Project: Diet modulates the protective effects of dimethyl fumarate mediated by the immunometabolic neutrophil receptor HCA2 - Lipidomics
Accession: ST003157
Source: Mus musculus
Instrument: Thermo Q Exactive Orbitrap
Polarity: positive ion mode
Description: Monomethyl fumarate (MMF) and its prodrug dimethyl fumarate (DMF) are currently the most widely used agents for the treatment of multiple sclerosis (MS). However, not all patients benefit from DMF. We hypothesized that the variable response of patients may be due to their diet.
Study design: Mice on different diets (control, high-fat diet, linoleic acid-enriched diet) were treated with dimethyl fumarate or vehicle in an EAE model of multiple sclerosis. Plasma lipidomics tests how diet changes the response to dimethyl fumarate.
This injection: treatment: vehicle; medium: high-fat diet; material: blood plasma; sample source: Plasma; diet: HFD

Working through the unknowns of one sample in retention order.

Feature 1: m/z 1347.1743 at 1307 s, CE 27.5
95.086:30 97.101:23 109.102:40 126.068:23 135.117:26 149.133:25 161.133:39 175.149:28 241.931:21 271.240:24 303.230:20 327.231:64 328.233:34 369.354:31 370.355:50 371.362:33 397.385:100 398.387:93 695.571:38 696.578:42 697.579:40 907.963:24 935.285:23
Low-mass fragments fit 161.133 C12H17+, 149.133 C11H17+, 135.117 C10H15+, 109.102 C8H13+, 97.101 C7H13+, 95.086 C7H11+. The spectrum may be mixed.

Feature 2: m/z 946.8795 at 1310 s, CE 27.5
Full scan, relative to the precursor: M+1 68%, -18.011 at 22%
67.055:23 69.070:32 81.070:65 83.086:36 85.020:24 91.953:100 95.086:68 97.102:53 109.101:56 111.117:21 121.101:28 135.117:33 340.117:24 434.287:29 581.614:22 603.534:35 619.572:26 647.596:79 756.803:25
Composition C60H116NO6+; not identified further. Likely class: Glycerolipids. Estimated probability 1.00.
Peaks:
  67.055 C5H7+
  69.070 C5H9+
  81.070 C6H9+
  83.086 C6H11+
  95.086 C7H11+
  97.102 C7H13+
  109.101 C8H13+
  111.117 C8H15+
  121.101 C9H13+
  135.117 C10H15+
  603.534 C39H71O4+
  619.572 C40H75O4+
  647.596 C42H79O4+
  756.803 C52H102NO+

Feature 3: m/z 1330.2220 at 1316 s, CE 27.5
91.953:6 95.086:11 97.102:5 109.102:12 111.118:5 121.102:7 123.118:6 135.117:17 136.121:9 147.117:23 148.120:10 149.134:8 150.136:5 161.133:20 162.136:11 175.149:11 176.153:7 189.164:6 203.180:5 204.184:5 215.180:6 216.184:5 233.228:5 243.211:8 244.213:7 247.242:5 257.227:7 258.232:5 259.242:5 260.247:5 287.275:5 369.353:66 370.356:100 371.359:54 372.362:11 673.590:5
Low-mass fragments fit 161.133 C12H17+, 149.134 C11H17+, 147.117 C11H15+, 135.117 C10H15+, 123.118 C9H15+, 121.102 C9H13+, 109.102 C8H13+, 97.102 C7H13+, 95.086 C7H11+. The spectrum may be mixed.

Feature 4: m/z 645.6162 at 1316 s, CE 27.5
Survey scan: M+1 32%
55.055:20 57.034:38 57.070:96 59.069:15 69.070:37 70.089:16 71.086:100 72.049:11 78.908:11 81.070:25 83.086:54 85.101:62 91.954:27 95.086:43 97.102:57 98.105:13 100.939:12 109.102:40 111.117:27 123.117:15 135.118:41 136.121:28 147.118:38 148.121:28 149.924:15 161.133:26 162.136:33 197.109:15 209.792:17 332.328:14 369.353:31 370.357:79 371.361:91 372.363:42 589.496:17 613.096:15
Low-mass fragments fit 161.133 C12H17+, 147.118 C11H15+, 135.118 C10H15+, 123.117 C9H15+, 111.117 C8H15+, 109.102 C8H13+, 97.102 C7H13+, 95.086 C7H11+, 85.101 C6H13+, 83.086 C6H11+, 81.070 C6H9+, 71.086 C5H11+, 69.070 C5H9+, 57.070 C4H9+, 57.034 C3H5O+, 55.055 C4H7+.

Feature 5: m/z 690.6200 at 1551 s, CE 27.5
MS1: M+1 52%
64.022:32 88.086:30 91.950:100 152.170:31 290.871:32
Ion formula probably C47H80NO2+. A better scan would help confirm this. Some main peaks are unassigned, so the spectrum may be mixed.

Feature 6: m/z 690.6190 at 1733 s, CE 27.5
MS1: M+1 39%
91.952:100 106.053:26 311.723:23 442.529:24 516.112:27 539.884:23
Likely inorganic or metal-containing ion. Estimated probability 0.65.

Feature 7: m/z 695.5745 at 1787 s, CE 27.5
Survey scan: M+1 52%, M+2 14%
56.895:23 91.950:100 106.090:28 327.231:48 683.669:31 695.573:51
Likely inorganic or metal-containing ion. Estimated probability 0.65.

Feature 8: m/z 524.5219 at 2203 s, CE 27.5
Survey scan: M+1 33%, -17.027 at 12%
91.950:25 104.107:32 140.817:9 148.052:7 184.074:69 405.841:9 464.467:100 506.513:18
Precursor loses H2O to 506.513. Low-mass fragments fit 104.107 C5H14NO+.
